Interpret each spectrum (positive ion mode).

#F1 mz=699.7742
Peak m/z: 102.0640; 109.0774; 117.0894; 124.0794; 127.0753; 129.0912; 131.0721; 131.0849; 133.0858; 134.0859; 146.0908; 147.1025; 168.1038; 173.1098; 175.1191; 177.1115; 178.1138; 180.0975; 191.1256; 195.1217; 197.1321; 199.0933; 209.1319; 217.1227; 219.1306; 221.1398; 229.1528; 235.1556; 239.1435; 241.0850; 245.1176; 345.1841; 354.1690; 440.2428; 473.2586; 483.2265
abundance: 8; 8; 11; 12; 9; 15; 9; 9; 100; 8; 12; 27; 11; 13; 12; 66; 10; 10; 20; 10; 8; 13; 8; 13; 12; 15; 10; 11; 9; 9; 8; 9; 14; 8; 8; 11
Small ions: 131.0849 C10H11+, 129.0912 C7H13O2+. Formula: undetermined. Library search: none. RT 6.7 min.

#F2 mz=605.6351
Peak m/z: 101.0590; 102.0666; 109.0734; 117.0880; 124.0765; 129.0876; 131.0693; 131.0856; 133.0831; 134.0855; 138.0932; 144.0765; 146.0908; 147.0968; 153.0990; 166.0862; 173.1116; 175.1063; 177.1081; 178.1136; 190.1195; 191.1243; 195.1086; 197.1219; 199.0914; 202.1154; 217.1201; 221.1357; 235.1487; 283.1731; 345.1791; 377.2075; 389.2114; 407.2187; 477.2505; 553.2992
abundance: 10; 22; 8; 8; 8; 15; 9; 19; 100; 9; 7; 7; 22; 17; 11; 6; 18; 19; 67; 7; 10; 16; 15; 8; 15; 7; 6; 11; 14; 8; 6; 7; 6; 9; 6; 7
Small ions: 144.0765 C5H10N3O2+, 131.0856 C10H11+, 124.0765 C7H10NO+. Formula: undetermined. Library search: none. RT 6.8 min.

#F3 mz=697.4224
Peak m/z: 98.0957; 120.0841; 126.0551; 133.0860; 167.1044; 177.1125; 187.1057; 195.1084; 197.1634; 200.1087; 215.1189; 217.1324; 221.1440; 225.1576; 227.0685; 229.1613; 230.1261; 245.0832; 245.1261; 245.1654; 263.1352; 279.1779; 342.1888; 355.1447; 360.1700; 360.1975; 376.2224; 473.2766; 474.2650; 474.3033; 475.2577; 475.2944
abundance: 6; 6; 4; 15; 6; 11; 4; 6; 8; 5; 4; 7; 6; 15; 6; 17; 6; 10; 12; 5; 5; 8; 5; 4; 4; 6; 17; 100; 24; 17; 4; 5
Small ions: 133.0860 C6H13O3+, 98.0957 C6H12N+. Possible markers: 133.0860 (polyethylene glycol unit). Formula: undetermined. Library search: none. RT 6.3 min.

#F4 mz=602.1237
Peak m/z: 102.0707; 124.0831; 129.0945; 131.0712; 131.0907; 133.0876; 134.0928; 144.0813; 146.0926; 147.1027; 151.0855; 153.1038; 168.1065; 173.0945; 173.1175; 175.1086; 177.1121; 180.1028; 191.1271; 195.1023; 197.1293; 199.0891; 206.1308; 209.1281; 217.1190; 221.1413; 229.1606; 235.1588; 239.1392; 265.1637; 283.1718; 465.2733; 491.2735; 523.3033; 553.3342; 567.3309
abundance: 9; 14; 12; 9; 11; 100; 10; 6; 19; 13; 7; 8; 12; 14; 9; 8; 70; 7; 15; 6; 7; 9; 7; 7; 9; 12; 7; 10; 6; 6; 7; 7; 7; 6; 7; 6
Small ions: 173.1175 C9H17O3+, 144.0813 C10H10N+. Formula: undetermined. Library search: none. RT 6.7 min.

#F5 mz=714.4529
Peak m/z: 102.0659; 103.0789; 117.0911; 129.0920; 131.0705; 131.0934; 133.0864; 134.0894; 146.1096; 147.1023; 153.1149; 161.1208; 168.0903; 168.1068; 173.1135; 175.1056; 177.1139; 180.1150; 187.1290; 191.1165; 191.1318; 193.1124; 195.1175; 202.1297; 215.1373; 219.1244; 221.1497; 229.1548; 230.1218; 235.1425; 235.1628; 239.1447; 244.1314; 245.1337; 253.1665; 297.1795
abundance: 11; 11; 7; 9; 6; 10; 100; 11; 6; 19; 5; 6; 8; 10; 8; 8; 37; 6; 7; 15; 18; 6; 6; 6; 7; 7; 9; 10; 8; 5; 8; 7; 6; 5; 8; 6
Ion formula probably C37H60N7O7+. This ion alone may not settle the call. RT 6.7 min.
Peak formulas, by exact mass: 102.0659 = C3H8N3O+ | 117.0911 = C6H13O2+ | 131.0705 = C6H11O3+ | 131.0934 = C4H11N4O+ | 147.1023 = C7H15O3+ | 191.1165 = C9H13N5+• | 195.1175 = C15H15+ | 202.1297 = C7H16N5O2+ | 219.1244 = C11H15N4O+ | 221.1497 = C9H21N2O4+ | 229.1548 = C11H21N2O3+ | 244.1314 = C11H14N7+ | 245.1337 = C19H17+ | 253.1665 = C12H21N4O2+

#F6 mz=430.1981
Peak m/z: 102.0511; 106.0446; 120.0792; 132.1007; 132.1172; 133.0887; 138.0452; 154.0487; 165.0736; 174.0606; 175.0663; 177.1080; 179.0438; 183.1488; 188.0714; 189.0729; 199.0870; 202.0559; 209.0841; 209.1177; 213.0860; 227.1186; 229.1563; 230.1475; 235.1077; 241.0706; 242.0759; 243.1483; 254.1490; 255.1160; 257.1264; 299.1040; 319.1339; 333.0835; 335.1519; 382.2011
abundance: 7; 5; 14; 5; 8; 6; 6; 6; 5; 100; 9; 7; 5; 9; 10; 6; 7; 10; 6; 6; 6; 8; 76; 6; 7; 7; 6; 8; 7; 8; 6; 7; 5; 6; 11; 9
Ion formula probably C19H32N3O6S+. A better scan would help confirm this. RT 6.3 min.

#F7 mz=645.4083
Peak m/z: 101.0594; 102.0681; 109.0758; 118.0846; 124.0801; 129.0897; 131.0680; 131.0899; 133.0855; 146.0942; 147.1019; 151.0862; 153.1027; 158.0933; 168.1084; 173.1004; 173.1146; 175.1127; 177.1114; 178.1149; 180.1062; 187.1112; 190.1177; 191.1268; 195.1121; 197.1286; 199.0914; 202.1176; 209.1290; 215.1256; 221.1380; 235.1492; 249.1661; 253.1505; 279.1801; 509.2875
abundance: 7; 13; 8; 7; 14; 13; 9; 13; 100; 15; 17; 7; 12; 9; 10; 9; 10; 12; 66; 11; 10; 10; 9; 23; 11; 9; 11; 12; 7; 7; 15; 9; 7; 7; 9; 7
Small ions: 153.1027 C8H13N2O+, 147.1019 C7H15O3+, 109.0758 C6H9N2+. Formula: undetermined. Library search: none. RT 6.9 min.

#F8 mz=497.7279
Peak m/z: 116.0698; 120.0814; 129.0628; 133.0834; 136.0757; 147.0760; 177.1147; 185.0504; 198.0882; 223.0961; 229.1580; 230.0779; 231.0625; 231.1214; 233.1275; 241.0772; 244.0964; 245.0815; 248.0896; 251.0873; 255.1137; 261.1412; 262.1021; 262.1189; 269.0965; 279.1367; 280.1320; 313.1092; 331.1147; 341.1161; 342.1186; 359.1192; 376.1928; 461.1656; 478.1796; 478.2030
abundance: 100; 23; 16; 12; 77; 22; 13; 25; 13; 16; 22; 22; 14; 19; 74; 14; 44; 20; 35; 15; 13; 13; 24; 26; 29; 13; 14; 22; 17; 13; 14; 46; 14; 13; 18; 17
Small ions: 147.0760 C5H11N2O3+, 136.0757 C8H10NO+, 120.0814 C8H10N+, 116.0698 C5H10NO2+. Possible markers: 136.0757 (tyrosine immonium), 120.0814 (phenylalanine immonium). Formula: undetermined. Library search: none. RT 6.3 min.

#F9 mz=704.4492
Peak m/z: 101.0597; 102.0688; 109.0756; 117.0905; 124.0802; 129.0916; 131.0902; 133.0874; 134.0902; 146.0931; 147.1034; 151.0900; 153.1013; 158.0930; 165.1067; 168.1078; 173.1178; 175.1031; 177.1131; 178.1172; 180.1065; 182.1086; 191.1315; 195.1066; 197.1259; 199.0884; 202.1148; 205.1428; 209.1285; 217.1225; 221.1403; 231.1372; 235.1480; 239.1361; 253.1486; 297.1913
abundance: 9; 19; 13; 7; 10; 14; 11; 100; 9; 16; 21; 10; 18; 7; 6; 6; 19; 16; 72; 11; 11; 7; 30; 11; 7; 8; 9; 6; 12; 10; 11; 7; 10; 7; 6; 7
Small ions: 173.1178 C9H17O3+, 129.0916 C7H13O2+, 109.0756 C6H9N2+, 101.0597 C5H9O2+. Formula: undetermined. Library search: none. RT 6.8 min.

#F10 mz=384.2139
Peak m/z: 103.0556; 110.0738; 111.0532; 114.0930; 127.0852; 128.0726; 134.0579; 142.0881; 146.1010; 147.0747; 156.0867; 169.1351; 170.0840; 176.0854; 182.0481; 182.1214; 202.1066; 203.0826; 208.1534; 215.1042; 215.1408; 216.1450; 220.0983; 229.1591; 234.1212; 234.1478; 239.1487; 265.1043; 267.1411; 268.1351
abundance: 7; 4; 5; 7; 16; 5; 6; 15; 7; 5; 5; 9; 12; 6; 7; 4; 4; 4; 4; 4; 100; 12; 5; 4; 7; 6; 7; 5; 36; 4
C18H30N3O6+; most likely C18H29N3O6 as [M+H]+. No structure assigned. A better scan would help confirm this. RT 6.4 min.
Peak formulas, by exact mass: 170.0840 = C11H10N2+• | 202.1066 = C9H16NO4+ | 208.1534 = C9H22NO4+ | 215.1408 = C13H17N3+• | 229.1591 = C16H21O+ | 234.1478 = C14H20NO2+ | 239.1487 = C10H23O6+

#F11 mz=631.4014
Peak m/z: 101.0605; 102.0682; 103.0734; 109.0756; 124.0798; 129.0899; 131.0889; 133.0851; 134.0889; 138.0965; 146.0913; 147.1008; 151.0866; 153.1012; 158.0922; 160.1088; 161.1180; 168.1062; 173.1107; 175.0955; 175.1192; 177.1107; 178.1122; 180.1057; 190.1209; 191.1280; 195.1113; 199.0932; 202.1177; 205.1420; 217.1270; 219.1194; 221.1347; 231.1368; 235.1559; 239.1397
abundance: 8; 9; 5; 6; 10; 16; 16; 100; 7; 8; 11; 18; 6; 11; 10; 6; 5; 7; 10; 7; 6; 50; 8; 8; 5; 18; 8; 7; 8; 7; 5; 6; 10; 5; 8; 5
Small ions: 161.1180 C8H17O3+, 158.0922 C6H12N3O2+, 151.0866 C8H11N2O+, 109.0756 C6H9N2+, 101.0605 C5H9O2+. Formula: undetermined. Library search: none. RT 6.9 min.

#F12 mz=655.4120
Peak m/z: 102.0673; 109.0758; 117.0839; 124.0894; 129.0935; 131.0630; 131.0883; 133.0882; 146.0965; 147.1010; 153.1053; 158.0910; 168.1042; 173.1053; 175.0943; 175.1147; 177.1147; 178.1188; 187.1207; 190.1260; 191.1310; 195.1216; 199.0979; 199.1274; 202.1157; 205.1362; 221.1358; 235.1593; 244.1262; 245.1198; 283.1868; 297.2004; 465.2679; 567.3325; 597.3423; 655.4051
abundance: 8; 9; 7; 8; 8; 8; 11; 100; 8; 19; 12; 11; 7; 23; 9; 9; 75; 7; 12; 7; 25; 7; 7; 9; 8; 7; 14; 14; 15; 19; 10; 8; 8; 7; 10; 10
Small ions: 146.0965 C10H12N+, 109.0758 C6H9N2+. Formula: undetermined. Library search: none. RT 6.8 min.

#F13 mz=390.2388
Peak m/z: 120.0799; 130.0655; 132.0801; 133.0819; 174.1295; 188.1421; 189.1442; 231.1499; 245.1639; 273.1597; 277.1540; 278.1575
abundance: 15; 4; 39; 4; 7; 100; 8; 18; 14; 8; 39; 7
Ion formula probably C21H32N3O4+. RT 6.6 min.
Peak formulas, by exact mass: 120.0799 = C8H10N+ | 130.0655 = C9H8N+ | 132.0801 = C9H10N+ | 231.1499 = C14H19N2O+ | 245.1639 = C15H21N2O+ | 273.1597 = C16H21N2O2+ | 277.1540 = C15H21N2O3+

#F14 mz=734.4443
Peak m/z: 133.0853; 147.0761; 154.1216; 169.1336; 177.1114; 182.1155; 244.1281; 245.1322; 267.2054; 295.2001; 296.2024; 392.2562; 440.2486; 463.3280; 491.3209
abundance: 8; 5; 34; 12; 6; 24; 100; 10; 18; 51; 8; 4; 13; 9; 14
C36H60N7O9+; most likely C36H59N7O9 as [M+H]+. No structure assigned. RT 6.6 min.
Peak formulas, by exact mass: 147.0761 = C5H11N2O3+ | 169.1336 = C9H17N2O+

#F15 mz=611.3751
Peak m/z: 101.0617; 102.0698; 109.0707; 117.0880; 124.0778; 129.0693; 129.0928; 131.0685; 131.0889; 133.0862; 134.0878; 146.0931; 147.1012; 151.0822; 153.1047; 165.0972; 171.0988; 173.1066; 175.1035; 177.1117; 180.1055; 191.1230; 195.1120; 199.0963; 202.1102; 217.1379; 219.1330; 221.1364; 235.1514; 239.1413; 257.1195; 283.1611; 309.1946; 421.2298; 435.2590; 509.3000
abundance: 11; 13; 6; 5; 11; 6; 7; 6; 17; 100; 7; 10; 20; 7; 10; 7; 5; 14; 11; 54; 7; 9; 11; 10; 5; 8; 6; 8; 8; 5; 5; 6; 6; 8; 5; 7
Small ions: 173.1066 C11H13N2+, 133.0862 C6H13O3+, 129.0693 C10H9+. Possible markers: 133.0862 (polyethylene glycol unit). Formula: undetermined. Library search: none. RT 6.8 min.

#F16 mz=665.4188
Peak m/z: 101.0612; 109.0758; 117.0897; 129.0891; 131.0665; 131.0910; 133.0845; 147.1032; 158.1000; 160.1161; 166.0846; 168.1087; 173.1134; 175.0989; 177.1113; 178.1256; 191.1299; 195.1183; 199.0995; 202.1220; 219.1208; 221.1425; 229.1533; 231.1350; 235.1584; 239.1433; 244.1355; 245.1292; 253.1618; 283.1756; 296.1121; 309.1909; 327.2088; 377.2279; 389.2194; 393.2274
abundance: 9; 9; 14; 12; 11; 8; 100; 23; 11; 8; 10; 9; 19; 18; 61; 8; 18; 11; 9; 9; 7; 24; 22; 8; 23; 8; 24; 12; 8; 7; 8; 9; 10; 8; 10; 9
Small ions: 109.0758 C6H9N2+. Formula: undetermined. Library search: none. RT 6.6 min.

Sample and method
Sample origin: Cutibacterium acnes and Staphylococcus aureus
MS platform: maXis
Strain: KPA171202 and JE2
Medium: BHI with XAD16
Treatment: coculture
Extract: methanol-water (4:1)
Material: culture XAD16 extract
Method: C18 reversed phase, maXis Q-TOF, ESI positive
Setting: anaerobic
Dataset: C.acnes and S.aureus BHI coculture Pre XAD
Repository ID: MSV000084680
